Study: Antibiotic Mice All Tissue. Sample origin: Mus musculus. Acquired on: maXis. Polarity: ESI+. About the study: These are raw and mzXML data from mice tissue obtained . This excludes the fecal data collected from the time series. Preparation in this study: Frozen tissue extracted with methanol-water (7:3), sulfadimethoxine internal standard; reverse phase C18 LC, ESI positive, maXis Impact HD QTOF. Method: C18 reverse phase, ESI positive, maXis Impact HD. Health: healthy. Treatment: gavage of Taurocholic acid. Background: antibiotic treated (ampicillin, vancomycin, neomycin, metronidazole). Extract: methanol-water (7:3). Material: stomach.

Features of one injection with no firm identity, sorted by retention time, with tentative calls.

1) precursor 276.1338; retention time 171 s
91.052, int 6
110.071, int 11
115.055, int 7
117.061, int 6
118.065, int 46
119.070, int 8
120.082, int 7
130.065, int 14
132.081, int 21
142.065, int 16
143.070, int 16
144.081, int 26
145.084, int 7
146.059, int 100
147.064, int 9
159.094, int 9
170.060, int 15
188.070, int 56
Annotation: Tentatively Alanyl-tryptophan, CC(N)C(=O)NC(Cc1c[nH]c2ccccc12)C(=O)O or a related isomer (C14H17N3O3, [M+H]+). Likely class: Carboxylic acids and derivatives. Estimated probability 0.68.
Peaks: 188.070 = C11H10NO2+; 170.060 = C11H8NO+; 146.059 = C9H8NO+; 144.081 = C10H10N+; 143.070 = C7H11O3+; 142.065 = C10H8N+; 132.081 = C9H10N+; 130.065 = C9H8N+; 120.082 = C8H10N+; 118.065 = C8H8N+; 115.055 = C9H7+; 110.071 = C5H8N3+
Structure candidates for C14H17N3O3 [M+H]+, most likely first: Alanyl-tryptophan, CC(N)C(=O)NC(Cc1c[nH]c2ccccc12)C(=O)O, p=0.68; not listed, p=0.32

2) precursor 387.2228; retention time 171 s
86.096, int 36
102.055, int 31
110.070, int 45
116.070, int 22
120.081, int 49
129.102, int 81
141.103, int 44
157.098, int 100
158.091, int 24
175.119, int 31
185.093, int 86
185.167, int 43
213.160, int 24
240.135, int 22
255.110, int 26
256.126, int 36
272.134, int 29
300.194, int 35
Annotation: Ion formula probably C17H31N4O6+. Estimated probability 0.54.
Peaks: 240.135 = C11H18N3O3+; 213.160 = C11H21N2O2+; 185.093 = C8H13N2O3+; 175.119 = C6H15N4O2+; 158.091 = C6H12N3O2+; 157.098 = C7H13N2O2+; 141.103 = C7H13N2O+; 129.102 = C6H13N2O+; 120.081 = C8H10N+; 116.070 = C5H10NO2+; 110.070 = C5H8N3+; 102.055 = C4H8NO2+; 86.096 = C5H12N+
Structure candidates for C17H30N4O6 [M+H]+, most likely first: CCC(C)C(NC(=O)C(C)NC(=O)C1CCCN1C(=O)C(N)CO)C(=O)O (in silico), p=0.05; CC(C)CC(NC(=O)C(CO)NC(=O)C1CCCN1C(=O)C(C)N)C(=O)O, p=0.04; CC(C)CC(NC(=O)C(C)NC(=O)C1CCCN1C(=O)C(N)CO)C(=O)O (in silico), p=0.03; not listed, p=0.88

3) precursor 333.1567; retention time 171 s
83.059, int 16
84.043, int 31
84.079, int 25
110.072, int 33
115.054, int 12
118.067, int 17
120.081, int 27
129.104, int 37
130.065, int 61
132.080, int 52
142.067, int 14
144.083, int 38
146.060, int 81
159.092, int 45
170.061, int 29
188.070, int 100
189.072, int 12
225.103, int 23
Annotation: Fragments with one fitting formula: 132.080 C9H10N+, 130.065 C9H8N+, 120.081 C8H10N+, 115.054 C9H7+. Commonly read as 130.065 (indole methylene), 120.081 (phenylalanine immonium), though other structures fit.

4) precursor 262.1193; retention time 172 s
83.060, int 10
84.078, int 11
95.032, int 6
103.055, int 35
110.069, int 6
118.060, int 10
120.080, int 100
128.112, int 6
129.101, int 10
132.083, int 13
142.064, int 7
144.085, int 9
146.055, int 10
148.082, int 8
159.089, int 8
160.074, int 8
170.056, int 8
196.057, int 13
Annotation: Tentatively Glycyl-tryptophan, NCC(=O)NC(Cc1c[nH]c2ccccc12)C(=O)O or a related isomer (C13H15N3O3, [M+H]+). Likely class: Carboxylic acids and derivatives. This scan alone may not settle the call. Estimated probability 0.59.
Peaks: 170.056 = C6H8N3O3+; 146.055 = C4H8N3O3+; 120.080 = C8H10N+; 118.060 = C3H8N3O2+; 83.060 = C4H7N2+
Structure candidates for C13H15N3O3 [M+H]+, most likely first: Glycyl-tryptophan, NCC(=O)NC(Cc1c[nH]c2ccccc12)C(=O)O, p=0.59; not listed, p=0.41

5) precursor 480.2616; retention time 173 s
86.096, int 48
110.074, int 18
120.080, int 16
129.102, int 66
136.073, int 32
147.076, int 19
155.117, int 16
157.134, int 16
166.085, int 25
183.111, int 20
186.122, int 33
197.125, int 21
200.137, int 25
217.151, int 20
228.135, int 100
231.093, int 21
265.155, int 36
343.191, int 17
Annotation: Fragments with one fitting formula: 157.134 C8H17N2O+, 147.076 C5H11N2O3+, 86.096 C5H12N+. Commonly read as 86.096 (leucine or isoleucine immonium), though other structures fit.

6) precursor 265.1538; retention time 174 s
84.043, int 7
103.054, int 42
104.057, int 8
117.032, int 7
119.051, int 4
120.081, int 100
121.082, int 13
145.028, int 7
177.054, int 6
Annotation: Tentatively Phenylalanylvaline, CC(C)C(NC(=O)C(N)Cc1ccccc1)C(=O)O or a related isomer (C14H20N2O3, [M+H]+). Likely class: Carboxylic acids and derivatives. Estimated probability 0.62.
Peaks: 177.054 = C10H9O3+; 145.028 = C9H5O2+; 120.081 = C8H10N+; 117.032 = C8H5O+; 103.054 = C8H7+
Structure candidates for C14H20N2O3 [M+H]+, most likely first: Phenylalanylvaline, CC(C)C(NC(=O)C(N)Cc1ccccc1)C(=O)O, p=0.62; not listed, p=0.38

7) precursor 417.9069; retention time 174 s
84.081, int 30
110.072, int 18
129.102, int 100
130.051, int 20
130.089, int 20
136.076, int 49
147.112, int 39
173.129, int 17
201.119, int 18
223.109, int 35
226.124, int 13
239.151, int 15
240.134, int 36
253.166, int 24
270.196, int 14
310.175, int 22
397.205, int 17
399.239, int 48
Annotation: Fragments with one fitting formula: 147.112 C6H15N2O2+, 84.081 C5H10N+. Commonly read as 84.081 (lysine or pipecolate immonium), though other structures fit.

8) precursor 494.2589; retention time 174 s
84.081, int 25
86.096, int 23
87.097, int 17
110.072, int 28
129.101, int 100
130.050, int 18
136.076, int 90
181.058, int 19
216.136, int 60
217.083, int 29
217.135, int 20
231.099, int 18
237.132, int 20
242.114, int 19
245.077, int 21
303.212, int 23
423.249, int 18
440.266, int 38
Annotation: Fragments with one fitting formula: 86.096 C5H12N+, 84.081 C5H10N+. Commonly read as 86.096 (leucine or isoleucine immonium), 84.081 (lysine or pipecolate immonium), though other structures fit.

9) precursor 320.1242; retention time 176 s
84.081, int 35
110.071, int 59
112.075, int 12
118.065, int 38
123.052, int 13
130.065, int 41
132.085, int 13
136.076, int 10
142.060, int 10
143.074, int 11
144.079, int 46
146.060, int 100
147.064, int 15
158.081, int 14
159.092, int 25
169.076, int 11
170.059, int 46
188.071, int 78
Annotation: Tentatively aspartyltryptophan, NC(CC(=O)O)C(=O)NC(Cc1c[nH]c2ccccc12)C(=O)O or a related isomer (C15H17N3O5, [M+H]+). Likely class: Carboxylic acids and derivatives. Estimated probability 0.51.
Peaks: 188.071 = C11H10NO2+; 170.059 = C11H8NO+; 169.076 = C11H9N2+; 159.092 = C10H11N2+; 158.081 = C7H12NO3+; 146.060 = C9H8NO+; 144.079 = C10H10N+; 143.074 = C10H9N+•; 142.060 = C5H8N3O2+; 136.076 = C8H10NO+; 130.065 = C9H8N+; 118.065 = C8H8N+; 110.071 = C5H8N3+; 84.081 = C5H10N+
Structure candidates for C15H17N3O5 [M+H]+, most likely first: aspartyltryptophan, NC(CC(=O)O)C(=O)NC(Cc1c[nH]c2ccccc12)C(=O)O, p=0.08; NC(CC(=O)NC(Cc1c[nH]c2ccccc12)C(=O)O)C(=O)O, p=0.04; not listed, p=0.88

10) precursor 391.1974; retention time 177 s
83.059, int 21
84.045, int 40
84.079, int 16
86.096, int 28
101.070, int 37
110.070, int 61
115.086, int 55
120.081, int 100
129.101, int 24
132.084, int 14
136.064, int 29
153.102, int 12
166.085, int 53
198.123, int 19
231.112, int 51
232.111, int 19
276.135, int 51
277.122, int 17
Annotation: Fragments with one fitting formula: 120.081 C8H10N+, 115.086 C5H11N2O+, 101.070 C4H9N2O+, 86.096 C5H12N+, 84.045 C4H6NO+. Commonly read as 120.081 (phenylalanine immonium), 86.096 (leucine or isoleucine immonium), 84.045 (glutamate or glutamine fragment), though other structures fit.

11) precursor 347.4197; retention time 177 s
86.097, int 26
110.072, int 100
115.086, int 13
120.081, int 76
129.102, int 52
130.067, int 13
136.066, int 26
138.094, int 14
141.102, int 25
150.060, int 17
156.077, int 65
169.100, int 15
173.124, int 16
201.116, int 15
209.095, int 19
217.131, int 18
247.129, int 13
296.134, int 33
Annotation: Fragments with one fitting formula: 120.081 C8H10N+, 115.086 C5H11N2O+, 86.097 C5H12N+. Commonly read as 120.081 (phenylalanine immonium), 86.097 (leucine or isoleucine immonium), though other structures fit.

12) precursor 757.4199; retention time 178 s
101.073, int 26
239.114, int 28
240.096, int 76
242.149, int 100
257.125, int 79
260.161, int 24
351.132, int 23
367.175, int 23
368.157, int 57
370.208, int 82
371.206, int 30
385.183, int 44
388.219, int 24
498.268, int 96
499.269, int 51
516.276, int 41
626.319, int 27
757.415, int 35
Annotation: No annotation.

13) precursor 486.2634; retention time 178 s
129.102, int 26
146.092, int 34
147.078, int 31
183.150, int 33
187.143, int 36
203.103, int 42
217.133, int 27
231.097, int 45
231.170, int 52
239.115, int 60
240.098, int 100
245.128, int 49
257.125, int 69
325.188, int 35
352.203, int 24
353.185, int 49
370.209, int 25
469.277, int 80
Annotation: Unassigned.

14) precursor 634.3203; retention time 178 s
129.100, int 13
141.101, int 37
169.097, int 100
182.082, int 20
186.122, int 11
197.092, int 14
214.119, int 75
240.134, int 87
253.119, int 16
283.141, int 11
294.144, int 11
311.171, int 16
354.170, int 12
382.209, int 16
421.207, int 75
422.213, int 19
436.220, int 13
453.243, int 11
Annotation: Likely formula C29H43N7O9 ([M+H]+, ion C29H44N7O9+). Estimated probability 0.82.
Peaks: 453.243 = C20H33N6O6+; 421.207 = C20H29N4O6+; 240.134 = C11H18N3O3+; 214.119 = C9H16N3O3+; 197.092 = C9H13N2O3+; 182.082 = C9H12NO3+; 169.097 = C8H13N2O2+
Structure candidates for C29H43N7O9 [M+H]+, most likely first: CC(NC(=O)C(C)NC(=O)C1CCCN1C(=O)C(CC(N)=O)NC(=O)C(N)C(C)C)C(=O)NC(Cc1ccc(O)cc1)C(=O)O (in silico), p=0.17; not listed, p=0.83

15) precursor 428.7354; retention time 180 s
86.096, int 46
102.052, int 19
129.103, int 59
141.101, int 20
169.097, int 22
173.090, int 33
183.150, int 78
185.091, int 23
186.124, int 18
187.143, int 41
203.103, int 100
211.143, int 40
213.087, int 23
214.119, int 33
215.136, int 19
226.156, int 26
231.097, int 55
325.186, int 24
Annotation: Fragments with one fitting formula: 86.096 C5H12N+. Commonly read as 86.096 (leucine or isoleucine immonium), though other structures fit.

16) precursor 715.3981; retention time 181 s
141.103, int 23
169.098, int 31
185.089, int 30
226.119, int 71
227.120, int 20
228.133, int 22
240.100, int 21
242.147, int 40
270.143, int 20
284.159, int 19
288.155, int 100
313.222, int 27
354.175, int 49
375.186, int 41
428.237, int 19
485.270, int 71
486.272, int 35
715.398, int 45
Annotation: Fragments with one fitting formula: 141.103 C7H13N2O+.

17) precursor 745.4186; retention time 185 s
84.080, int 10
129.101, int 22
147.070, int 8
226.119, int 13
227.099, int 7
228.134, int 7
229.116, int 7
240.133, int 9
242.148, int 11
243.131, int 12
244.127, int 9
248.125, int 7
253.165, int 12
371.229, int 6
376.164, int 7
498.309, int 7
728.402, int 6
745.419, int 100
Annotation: Fragments with one fitting formula: 84.080 C5H10N+. Commonly read as 84.080 (lysine or pipecolate immonium), though other structures fit.

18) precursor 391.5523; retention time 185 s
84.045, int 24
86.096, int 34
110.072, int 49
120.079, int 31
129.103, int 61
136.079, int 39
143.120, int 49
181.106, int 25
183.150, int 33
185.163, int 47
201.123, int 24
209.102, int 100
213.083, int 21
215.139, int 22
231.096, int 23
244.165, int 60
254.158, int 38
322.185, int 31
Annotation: Fragments with one fitting formula: 129.103 C6H13N2O+, 86.096 C5H12N+, 84.045 C4H6NO+. Commonly read as 86.096 (leucine or isoleucine immonium), 84.045 (glutamate or glutamine fragment), though other structures fit.

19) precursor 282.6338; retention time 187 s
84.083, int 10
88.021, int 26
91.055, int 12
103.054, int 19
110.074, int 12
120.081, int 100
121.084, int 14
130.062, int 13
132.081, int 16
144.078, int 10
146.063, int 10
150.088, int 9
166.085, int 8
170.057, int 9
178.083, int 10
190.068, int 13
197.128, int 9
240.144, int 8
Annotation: No annotation.

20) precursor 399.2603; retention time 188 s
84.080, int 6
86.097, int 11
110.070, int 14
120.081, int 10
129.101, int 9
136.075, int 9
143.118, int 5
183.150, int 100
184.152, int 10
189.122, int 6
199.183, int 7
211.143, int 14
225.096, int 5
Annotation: Ion formula probably C19H35N4O5+. The call may need more than this one scan. Estimated probability 0.61.
Peaks: 211.143 = C11H19N2O2+; 189.122 = C8H17N2O3+; 183.150 = C10H19N2O+; 143.118 = C7H15N2O+; 136.075 = C8H10NO+; 129.101 = C6H13N2O+; 120.081 = C8H10N+; 110.070 = C5H8N3+; 86.097 = C5H12N+; 84.080 = C5H10N+

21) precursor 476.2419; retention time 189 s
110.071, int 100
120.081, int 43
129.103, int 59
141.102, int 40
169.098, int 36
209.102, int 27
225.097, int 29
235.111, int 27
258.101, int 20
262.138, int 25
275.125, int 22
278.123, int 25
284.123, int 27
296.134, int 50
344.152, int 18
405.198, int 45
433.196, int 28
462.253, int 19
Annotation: Fragments with one fitting formula: 120.081 C8H10N+. Commonly read as 120.081 (phenylalanine immonium), though other structures fit.

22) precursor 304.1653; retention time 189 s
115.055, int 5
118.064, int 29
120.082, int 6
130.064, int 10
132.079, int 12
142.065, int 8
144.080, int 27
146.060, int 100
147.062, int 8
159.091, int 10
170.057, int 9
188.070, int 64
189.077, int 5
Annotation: Tentatively Val-trp, CC(C)C(N)C(=O)NC(Cc1c[nH]c2ccccc12)C(=O)O or a related isomer (C16H21N3O3, [M+H]+). Likely class: Carboxylic acids and derivatives. Estimated probability 0.60.
Peaks: 188.070 = C11H10NO2+; 159.091 = C10H11N2+; 146.060 = C9H8NO+; 144.080 = C10H10N+; 142.065 = C10H8N+; 130.064 = C9H8N+; 120.082 = C8H10N+; 118.064 = C8H8N+
Structure candidates for C16H21N3O3 [M+H]+, most likely first: Val-trp, CC(C)C(N)C(=O)NC(Cc1c[nH]c2ccccc12)C(=O)O, p=0.60; 2-(2-aminopentanoylamino)-3-(1H-indol-3-yl)propanoic acid, CCCC(N)C(=O)NC(Cc1c[nH]c2ccccc12)C(=O)O, p=0.07; tryptophylvaline, CC(C)C(NC(=O)C(N)Cc1c[nH]c2ccccc12)C(=O)O, p=0.04; not listed, p=0.29

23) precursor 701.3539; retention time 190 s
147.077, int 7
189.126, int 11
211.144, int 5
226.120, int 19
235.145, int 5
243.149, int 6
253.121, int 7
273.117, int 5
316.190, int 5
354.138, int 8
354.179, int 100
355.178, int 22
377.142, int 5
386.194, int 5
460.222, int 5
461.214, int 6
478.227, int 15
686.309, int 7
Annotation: Ranked ion formulas (unconfirmed): C42H48F3N2O4+ 0.84. Top candidate: [M+H]+ of C42H47F3N2O4. If C42H48F3N2O4+: fragments: 460.222 C30H29F3N+, 355.178 C24H23N2O+, 189.126 C13H17O+, 147.077 C5H11N2O3+.

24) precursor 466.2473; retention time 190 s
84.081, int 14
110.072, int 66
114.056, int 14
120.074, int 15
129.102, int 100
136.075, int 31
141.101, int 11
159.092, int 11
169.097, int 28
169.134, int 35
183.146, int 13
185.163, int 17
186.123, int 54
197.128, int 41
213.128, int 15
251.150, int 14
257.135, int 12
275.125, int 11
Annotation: Fragments with one fitting formula: 169.134 C9H17N2O+, 114.056 C5H8NO2+, 84.081 C5H10N+.

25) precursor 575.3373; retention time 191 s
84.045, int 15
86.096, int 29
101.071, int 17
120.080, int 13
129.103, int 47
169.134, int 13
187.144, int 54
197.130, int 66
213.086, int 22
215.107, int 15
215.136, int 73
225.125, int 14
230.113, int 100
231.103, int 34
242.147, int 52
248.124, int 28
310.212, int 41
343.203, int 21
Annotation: Ion formula probably C25H47N6O9+. Estimated probability 0.52.
Peaks: 310.212 = C16H28N3O3+; 248.124 = C9H18N3O5+; 242.147 = C9H18N6O2+•; 230.113 = C9H16N3O4+; 225.125 = C11H17N2O3+; 215.107 = C14H15O2+; 213.086 = C9H13N2O4+; 187.144 = C9H19N2O2+; 169.134 = C9H17N2O+; 129.103 = C6H13N2O+; 120.080 = C8H10N+; 101.071 = C4H9N2O+; 86.096 = C5H12N+; 84.045 = C4H6NO+
Structure candidates for C25H46N6O9 [M+H]+, most likely first: CCC(C)C(N)C(=O)NC(C(=O)NC(CC(C)C)C(=O)NC(C(=O)NC(CCC(N)=O)C(=O)O)C(C)O)C(C)O, p=0.07; CCC(C)C(NC(=O)C(N)C(C)O)C(=O)NC(CC(C)C)C(=O)NC(CCC(N)=O)C(=O)NC(C(=O)O)C(C)O (in silico), p=0.06; not listed, p=0.87
